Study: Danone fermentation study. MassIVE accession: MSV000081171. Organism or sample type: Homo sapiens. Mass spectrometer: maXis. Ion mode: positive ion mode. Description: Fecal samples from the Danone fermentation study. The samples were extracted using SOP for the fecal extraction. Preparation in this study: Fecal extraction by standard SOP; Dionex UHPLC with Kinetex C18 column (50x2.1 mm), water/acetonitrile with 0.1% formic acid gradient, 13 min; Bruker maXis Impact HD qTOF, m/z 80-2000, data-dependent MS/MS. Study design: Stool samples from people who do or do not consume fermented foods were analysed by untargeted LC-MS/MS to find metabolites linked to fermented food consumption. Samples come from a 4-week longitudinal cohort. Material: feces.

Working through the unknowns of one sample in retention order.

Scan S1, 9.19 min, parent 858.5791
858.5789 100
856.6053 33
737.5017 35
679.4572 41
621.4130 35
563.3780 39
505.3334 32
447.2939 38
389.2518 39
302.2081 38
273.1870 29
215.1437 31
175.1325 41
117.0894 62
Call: Formula: undetermined. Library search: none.

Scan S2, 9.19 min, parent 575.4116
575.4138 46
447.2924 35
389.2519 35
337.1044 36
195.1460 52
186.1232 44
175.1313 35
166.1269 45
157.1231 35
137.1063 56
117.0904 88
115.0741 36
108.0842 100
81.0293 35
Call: Small ions: 137.1063 C8H13N2+. Formula: undetermined. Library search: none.

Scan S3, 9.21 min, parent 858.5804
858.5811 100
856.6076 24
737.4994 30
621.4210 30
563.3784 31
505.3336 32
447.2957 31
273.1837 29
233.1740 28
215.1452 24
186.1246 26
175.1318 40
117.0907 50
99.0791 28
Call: Small ions: 117.0907 C6H13O2+. Formula: undetermined. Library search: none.

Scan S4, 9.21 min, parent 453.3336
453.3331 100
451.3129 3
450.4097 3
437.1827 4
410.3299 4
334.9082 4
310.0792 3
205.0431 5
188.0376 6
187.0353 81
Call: Best ion formula, uncertain: C30H45O3+. This scan alone may not settle the call.

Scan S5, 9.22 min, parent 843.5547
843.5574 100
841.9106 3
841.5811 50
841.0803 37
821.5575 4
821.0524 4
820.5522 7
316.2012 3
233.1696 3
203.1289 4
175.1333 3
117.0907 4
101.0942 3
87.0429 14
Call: Small ions: 117.0907 C6H13O2+, 87.0429 C4H7O2+. Formula: undetermined. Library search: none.

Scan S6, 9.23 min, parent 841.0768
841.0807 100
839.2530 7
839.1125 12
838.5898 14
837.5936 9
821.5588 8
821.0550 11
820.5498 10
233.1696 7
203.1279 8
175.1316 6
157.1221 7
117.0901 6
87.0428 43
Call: Small ions: 157.1221 C9H17O2+, 87.0428 C4H7O2+. Formula: undetermined. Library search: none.

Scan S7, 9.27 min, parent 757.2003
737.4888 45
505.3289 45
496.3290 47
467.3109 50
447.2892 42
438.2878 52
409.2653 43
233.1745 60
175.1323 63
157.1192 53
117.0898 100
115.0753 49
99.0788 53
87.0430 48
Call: Small ions: 115.0753 C6H11O2+, 87.0430 C4H7O2+. Formula: undetermined. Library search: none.

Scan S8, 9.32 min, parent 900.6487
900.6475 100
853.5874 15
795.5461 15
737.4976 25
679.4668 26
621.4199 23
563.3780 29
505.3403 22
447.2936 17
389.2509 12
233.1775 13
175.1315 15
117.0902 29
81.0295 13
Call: Formula: undetermined. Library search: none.

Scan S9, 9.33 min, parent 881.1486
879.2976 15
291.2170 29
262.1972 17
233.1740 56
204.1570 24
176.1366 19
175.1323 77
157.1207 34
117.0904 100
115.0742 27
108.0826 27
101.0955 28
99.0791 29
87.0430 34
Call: Small ions: 87.0430 C4H7O2+. Formula: undetermined. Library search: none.

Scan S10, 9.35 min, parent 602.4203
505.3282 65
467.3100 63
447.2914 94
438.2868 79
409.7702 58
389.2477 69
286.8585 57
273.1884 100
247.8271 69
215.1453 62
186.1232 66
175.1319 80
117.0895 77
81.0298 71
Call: Formula: undetermined. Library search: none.

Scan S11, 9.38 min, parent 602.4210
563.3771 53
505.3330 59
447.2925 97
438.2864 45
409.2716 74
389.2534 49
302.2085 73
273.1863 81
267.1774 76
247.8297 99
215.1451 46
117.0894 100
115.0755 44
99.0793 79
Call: Small ions: 115.0755 C6H11O2+. Formula: undetermined. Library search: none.

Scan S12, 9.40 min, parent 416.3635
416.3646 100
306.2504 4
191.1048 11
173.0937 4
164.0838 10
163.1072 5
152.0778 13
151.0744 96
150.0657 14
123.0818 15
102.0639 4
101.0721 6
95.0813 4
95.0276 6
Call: Tentative formulas, best first: C24H51NO2P+ (40% of fragment height). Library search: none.

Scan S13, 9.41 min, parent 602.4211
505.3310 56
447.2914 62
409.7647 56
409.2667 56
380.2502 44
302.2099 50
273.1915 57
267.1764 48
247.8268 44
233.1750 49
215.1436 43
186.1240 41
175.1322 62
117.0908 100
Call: Small ions: 117.0908 C6H13O2+. Formula: undetermined. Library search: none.

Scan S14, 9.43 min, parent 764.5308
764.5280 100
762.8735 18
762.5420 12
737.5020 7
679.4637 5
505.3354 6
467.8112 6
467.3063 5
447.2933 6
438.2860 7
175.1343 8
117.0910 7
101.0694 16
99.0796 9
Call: Small ions: 117.0910 C6H13O2+, 101.0694 C4H9N2O+. Formula: undetermined. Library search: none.

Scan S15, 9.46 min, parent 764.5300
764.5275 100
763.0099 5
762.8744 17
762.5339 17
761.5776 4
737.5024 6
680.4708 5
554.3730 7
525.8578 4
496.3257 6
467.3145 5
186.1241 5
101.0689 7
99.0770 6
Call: Formula: undetermined. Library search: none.
